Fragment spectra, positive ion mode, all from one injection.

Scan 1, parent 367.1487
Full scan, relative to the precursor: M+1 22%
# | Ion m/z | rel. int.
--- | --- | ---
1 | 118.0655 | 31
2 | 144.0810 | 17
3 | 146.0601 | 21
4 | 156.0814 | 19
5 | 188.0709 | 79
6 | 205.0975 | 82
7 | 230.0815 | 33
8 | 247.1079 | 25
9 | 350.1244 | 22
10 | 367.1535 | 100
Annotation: Tentative formulas, best first: C17H23N2O7+ 0.54; C15H24N2NaO7+ 0.27. The first would be C17H22N2O7 as [M+H]+. Under C17H23N2O7+: fragments: 350.1244 C17H20NO7+, 247.1079 C13H15N2O3+, 230.0815 C13H12NO3+, 205.0975 C11H13N2O2+, 188.0709 C11H10NO2+, 156.0814 C11H10N+, 146.0601 C9H8NO+, 144.0810 C10H10N+, 118.0655 C8H8N+. tR 11.5 min.

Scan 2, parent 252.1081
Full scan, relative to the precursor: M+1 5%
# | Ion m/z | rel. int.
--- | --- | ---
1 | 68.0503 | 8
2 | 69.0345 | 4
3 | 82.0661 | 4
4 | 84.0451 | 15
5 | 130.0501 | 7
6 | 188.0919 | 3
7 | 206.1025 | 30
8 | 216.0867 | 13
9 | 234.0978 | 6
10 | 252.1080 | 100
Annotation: [M+H]+ of C9H17NO7; best candidate, uncertain: O=C(O)CCC(NCC(O)C(O)CO)C(=O)O. Likely class: Carboxylic acids and derivatives. tR 11.6 min.
Ranked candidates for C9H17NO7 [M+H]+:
- 60% O=C(O)CCC(NCC(O)C(O)CO)C(=O)O
- 40% not listed
Peak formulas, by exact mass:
- 68.0503 C4H6N+ (C5H12O7 lost)
- 69.0345 C4H5O+ (C5H13NO6 lost)
- 82.0661 C5H8N+ (C4H10O7 lost)
- 84.0451 C4H6NO+ (C5H12O6 lost)
- 130.0501 C5H8NO3+ (C4H10O4 lost)
- 188.0919 C8H14NO4+ (CH2O2 + H2O lost)
- 206.1025 C8H16NO5+ (CH2O2 lost)
- 216.0867 C9H14NO5+ (2 H2O lost)
- 234.0978 C9H16NO6+ (H2O lost)
- 252.1080 C9H18NO7+ (precursor)

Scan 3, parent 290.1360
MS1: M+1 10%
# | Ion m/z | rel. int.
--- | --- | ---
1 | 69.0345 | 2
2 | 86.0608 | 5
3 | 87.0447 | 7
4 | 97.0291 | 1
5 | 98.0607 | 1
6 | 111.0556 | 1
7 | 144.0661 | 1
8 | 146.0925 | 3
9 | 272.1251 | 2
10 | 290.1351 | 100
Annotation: Ion formula probably C11H20N3O6+. tR 11.7 min.
Peak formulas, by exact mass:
- 69.0345 C4H5O+
- 86.0608 C4H8NO+
- 87.0447 C4H7O2+
- 97.0291 C5H5O2+ (C6H15N3O4 lost)
- 98.0607 C5H8NO+ (C6H12N2O5 lost)
- 111.0556 C5H7N2O+ (C6H13NO5 lost)
- 144.0661 C6H10NO3+ (C5H10N2O3 lost)
- 146.0925 C5H12N3O2+ (C6H8O4 lost)
- 272.1251 C11H18N3O5+ (H2O lost)
- 290.1351 C11H20N3O6+ (precursor)

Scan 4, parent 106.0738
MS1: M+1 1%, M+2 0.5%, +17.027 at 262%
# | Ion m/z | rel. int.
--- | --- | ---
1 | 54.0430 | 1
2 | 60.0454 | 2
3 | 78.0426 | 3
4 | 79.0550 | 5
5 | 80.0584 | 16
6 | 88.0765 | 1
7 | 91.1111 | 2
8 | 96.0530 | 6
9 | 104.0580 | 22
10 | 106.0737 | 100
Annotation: Ion formula probably C8H9+. The selected precursor is its M+1 isotope peak. tR 13.4 min.

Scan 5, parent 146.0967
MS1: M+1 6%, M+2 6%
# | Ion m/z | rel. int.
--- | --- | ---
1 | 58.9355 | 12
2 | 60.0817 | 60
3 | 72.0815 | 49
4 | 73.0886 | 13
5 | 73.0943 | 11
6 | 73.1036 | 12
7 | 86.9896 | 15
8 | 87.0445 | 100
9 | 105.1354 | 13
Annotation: Ion formula C10H12N+; adduct and structure open. Another ion of the same compound would help confirm this. tR 13.5 min.

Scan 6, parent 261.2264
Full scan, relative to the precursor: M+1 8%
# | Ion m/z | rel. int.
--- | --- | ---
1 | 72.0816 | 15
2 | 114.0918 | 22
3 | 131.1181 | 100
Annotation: The ion at 131.1181 would be the monomer if this is a proton-bound dimer. tR 15.8 min.

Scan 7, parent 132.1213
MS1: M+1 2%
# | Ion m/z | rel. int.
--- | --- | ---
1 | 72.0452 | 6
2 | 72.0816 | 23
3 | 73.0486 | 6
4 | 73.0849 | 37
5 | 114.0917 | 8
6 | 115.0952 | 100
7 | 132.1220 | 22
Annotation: Losses from the precursor: NH3 to 115.0952. tR 16.0 min.

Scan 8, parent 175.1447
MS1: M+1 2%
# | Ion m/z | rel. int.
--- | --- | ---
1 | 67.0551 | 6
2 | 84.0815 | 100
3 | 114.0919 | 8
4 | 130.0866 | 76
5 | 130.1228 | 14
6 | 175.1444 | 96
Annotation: Likely formula C8H18N2O2 ([M+H]+, ion C8H19N2O2+). Likely class: Carboxylic acids and derivatives. tR 16.1 min.
Ranked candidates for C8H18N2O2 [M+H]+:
- 38% N6,N6-Dimethyllysine, CN(C)CCCCC(N)C(=O)O
- 5% 2-amino-6-(ethylamino)hexanoic acid, CCNCCCCC(N)C(=O)O
- 57% not listed
Peak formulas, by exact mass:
- 67.0551 C5H7+ (C3H12N2O2 lost)
- 84.0815 C5H10N+ (C3H9NO2 lost)
- 114.0919 C6H12NO+ (C2H7NO lost)
- 130.0866 C6H12NO2+ (C2H7N lost)
- 130.1228 C7H16NO+ (CH3NO lost)
- 175.1444 C8H19N2O2+ (precursor)

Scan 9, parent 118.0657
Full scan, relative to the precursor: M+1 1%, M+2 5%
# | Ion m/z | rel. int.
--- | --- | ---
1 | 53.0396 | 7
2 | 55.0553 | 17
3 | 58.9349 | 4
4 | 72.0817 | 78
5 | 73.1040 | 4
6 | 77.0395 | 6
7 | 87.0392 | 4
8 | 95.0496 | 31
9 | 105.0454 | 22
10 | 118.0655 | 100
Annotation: Ion formula probably C8H8N+. The call may need more than this one scan. Much of the strong signal is not assigned to this ion. tR 16.5 min.

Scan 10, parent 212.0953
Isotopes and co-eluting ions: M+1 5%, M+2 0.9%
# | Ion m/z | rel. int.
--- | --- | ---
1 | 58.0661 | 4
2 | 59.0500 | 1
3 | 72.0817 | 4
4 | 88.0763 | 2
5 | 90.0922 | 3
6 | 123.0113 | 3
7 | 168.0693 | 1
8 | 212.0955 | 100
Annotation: Ion formula C7H18NO4S+; adduct and structure open. Likely class: Organic sulfonic acids and derivatives. tR 16.7 min.
Ranked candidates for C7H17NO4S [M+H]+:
- 30% C[N+](C)(CCO)CCCS(=O)(=O)[O-]
- 70% not listed
Peak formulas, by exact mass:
- 58.0661 C3H8N+ (C4H10O4S lost)
- 59.0500 C3H7O+ (C4H11NO3S lost)
- 72.0817 C4H10N+ (C3H8O4S lost)
- 88.0763 C4H10NO+ (C3H8O3S lost)
- 90.0922 C4H12NO+ (C3H6O3S lost)
- 123.0113 C3H7O3S+ (C4H11NO lost)
- 168.0693 C5H14NO3S+ (C2H4O lost)
- 212.0955 C7H18NO4S+ (precursor)

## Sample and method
Organism or sample type: Homo sapiens
MS platform: Thermo Q Exactive HF hybrid Orbitrap
Run details: material: feces; time: infancy; clinical group: not peanut allergic (tolerant); chromatography: HILIC; SeQuant ZIC-pHILIC (150 x 2.1 mm,5um); allergic infant: Tolerant infant
Project: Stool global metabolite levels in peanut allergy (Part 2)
